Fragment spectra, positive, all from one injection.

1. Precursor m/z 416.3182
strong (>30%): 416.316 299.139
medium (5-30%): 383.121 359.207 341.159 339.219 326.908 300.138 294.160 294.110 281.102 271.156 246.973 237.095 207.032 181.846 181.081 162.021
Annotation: Best ion formula, uncertain: C26H42NO3+. This scan alone may not settle the call. It comes off at 3.0 min.

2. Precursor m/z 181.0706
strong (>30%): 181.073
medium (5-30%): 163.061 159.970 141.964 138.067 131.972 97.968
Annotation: Composition C7H9N4O2+; not identified further. This scan alone may not settle the call. It comes off at 1.0 min.

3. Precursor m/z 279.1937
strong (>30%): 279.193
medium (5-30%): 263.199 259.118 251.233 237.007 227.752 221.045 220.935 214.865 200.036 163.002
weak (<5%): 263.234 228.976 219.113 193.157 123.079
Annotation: Best ion formula, uncertain: C15H28NaO3+. Another ion of the same compound would help confirm this. It comes off at 4.2 min.

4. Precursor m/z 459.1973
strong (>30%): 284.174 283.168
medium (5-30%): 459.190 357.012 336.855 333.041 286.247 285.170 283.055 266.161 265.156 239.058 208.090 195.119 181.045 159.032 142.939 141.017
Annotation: No confident formula. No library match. It comes off at 3.2 min.

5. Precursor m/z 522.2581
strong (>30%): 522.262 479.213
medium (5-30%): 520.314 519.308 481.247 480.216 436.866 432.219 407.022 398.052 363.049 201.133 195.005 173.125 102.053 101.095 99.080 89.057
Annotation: Best ion formula, uncertain: C25H42NNaO7P+. Another ion of the same compound would help confirm this. It comes off at 4.1 min.

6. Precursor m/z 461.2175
strong (>30%): 285.186 [C19H25O2+] 267.173 [C19H23O+]
medium (5-30%): 286.189 268.175 243.137 [C16H19O2+] 225.131 [C9H21O6+] 216.110 215.107 [C14H15O2+]
weak (<5%): 287.189 269.182 242.131 200.081 198.099 197.099 [C7H17O6+] 159.030
Annotation: Ion C25H33O8+, likely [M+H]+ of C25H32O8; structure open. It comes off at 3.6 min.

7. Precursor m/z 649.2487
strong (>30%): 649.245 [precursor] 429.156 428.159 300.147 299.139
medium (5-30%): 647.368 550.861 435.332 375.138 359.811 350.894 301.122 299.109 283.145 266.102 [C13H16NO5+] 256.837 231.070 212.130
Annotation: Best ion formula, uncertain: C36H38N2NaO8+. This scan alone may not settle the call. It comes off at 3.8 min.
Chance of each structure for C18H19NO4 [2M+Na]+: Coumarin 314, CCOC(=O)c1cc2cc3c4c(c2oc1=O)CCCN4CCC3 0.30; something else 0.70

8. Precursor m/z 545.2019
strong (>30%): 545.202 [precursor]
medium (5-30%): 503.911 457.009 387.174 [C20H28NaO6+] 385.182 379.152 371.183 370.178 369.164 [C20H26NaO5+] 364.874 338.254 334.115 325.174 [C19H26NaO3+] 313.199 224.089 175.161 164.917 84.024
Annotation: Best ion formula, uncertain: C26H34NaO11+. This scan alone may not settle the call. It comes off at 3.2 min.

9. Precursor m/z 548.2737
strong (>30%): 548.271 [precursor] 505.234 [C25H39NaO7P+ loss of C2H5N]
medium (5-30%): 546.244 529.213 506.239 503.204 487.222 [C25H37NaO6P+ loss of C2H7NO] 473.193 407.245 385.280 329.139 242.054 [C8H14NNaO4P+] 214.963 180.105 176.986 158.093 [C9H13NNa+] 149.137
weak (<5%): 510.276
Annotation: A weak lead: LPE 22:6, C27H44NO7P, [M+Na]+. This scan alone may not settle the call. It comes off at 4.2 min.

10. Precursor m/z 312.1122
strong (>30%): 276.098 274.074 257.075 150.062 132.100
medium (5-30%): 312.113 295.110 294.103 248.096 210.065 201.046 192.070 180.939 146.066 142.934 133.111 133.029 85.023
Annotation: Neutral losses: CH2O2 + H2O to 248.096. No confident formula. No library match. It comes off at 0.4 min.

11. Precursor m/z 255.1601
strong (>30%): 195.138 [C12H19O2+ loss of C2H4O2]
medium (5-30%): 239.170 225.118 221.155 212.876 196.148 175.143 151.150 149.136 139.072 123.087
Annotation: Ion C14H23O4+, likely [M+H]+ of C14H22O4; structure open. This scan alone may not settle the call. It comes off at 3.7 min.

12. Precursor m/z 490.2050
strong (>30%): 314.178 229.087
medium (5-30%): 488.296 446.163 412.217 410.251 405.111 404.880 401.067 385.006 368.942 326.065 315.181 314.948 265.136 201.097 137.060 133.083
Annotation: Best ion formula, uncertain: C25H32NO9+. This scan alone may not settle the call. It comes off at 3.2 min.

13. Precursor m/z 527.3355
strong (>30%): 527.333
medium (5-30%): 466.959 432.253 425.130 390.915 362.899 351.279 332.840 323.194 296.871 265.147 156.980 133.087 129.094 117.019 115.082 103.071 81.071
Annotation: Best ion formula, uncertain: C30H48NaO6+. Another ion of the same compound would help confirm this. It comes off at 4.0 min.

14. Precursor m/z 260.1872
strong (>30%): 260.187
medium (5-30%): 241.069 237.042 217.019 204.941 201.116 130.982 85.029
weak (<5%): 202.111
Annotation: Best ion formula, uncertain: C13H26NO4+. This scan alone may not settle the call. It comes off at 2.6 min.

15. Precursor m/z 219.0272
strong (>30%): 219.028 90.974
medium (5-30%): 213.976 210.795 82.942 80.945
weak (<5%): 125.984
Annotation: Reads as inorganic or metal-containing ion. It comes off at 0.2 min.

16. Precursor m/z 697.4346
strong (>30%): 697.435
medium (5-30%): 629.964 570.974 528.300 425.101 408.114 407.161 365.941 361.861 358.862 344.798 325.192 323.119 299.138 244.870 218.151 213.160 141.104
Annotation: Best ion formula, uncertain: C38H62N2NaO8+. Another ion of the same compound would help confirm this. It comes off at 3.3 min.

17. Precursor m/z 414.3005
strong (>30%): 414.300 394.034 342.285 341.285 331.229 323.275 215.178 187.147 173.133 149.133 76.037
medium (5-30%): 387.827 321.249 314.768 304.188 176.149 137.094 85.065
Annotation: Composition C26H40NO3+; not identified further. This scan alone may not settle the call. It comes off at 3.7 min.

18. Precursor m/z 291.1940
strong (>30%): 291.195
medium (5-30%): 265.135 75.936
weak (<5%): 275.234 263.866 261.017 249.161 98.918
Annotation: Best ion formula, uncertain: C18H27O3+. This scan alone may not settle the call. It comes off at 4.2 min.

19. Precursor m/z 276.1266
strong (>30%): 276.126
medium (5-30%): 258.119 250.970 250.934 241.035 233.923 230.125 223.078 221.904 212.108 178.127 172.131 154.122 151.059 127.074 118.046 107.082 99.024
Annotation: Best ion formula, uncertain: C12H22NO4S+. This scan alone may not settle the call. It comes off at 2.6 min.

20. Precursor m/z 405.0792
strong (>30%): 230.052 229.050 [C13H9O4+]
medium (5-30%): 401.267 385.178 359.118 346.994 328.034 317.107 306.931 305.192 295.020 288.207 232.891 212.051 186.061 185.055 141.015
Annotation: Best ion formula, uncertain: C19H17O10+. Another ion of the same compound would help confirm this. It comes off at 2.6 min.

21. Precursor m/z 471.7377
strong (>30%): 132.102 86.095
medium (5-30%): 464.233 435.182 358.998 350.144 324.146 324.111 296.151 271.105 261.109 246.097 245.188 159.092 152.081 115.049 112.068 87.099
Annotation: Small ions: 115.049 C4H7N2O2+, 86.095 C5H12N+. Often a marker: 86.095 (leucine or isoleucine immonium); isomers are possible. No confident formula. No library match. It comes off at 2.7 min.

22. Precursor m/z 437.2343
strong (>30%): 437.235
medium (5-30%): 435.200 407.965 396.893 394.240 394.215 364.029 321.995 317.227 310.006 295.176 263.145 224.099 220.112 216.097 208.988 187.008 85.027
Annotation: Best ion formula, uncertain: C18H38NaO10+. Another ion of the same compound would help confirm this. It comes off at 2.5 min.

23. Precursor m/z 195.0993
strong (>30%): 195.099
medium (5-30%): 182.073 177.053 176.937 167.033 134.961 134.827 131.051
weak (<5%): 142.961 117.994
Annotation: Best ion formula, uncertain: C11H15O3+. This scan alone may not settle the call. It comes off at 2.8 min.

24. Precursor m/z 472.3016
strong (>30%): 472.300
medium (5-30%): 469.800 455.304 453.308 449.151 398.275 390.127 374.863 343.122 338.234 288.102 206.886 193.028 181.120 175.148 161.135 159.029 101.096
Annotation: Composition C26H43NNaO5+; not identified further. Another ion of the same compound would help confirm this. It comes off at 3.8 min.

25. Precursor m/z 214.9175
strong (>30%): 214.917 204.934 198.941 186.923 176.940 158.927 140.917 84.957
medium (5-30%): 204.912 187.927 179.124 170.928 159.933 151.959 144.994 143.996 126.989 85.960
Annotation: Reads as inorganic or metal-containing ion. It comes off at 0.2 min.

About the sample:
Source: Homo sapiens
Acquired on: maXis
Study: DrugMetabolism
